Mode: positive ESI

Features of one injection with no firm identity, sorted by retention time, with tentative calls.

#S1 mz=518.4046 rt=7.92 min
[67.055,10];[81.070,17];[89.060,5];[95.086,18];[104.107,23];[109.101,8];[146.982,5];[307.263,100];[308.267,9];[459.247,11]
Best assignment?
Composition C28H56NO7+; not identified further. Much of the strong signal is not assigned to this ion.

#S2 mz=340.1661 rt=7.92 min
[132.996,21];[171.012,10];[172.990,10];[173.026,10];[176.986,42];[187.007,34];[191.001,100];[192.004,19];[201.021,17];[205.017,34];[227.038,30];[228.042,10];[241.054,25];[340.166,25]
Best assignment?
Formula: undetermined. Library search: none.

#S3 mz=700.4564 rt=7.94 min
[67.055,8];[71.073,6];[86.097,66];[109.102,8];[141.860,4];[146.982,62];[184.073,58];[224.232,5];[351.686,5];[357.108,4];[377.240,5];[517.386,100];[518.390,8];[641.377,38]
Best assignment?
A weak lead: PC 27:1;O, C35H68NO9P, [M+Na]+. Estimated probability 0.61.
Annotated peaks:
- 67.055 C5H7+
- 86.097 C5H12N+
- 109.102 C8H13+
- 146.982 C2H5NaO4P+
- 357.108 C14H23NaO7P+
- 517.386 C30H54NaO5+
- 641.377 C32H59NaO9P+
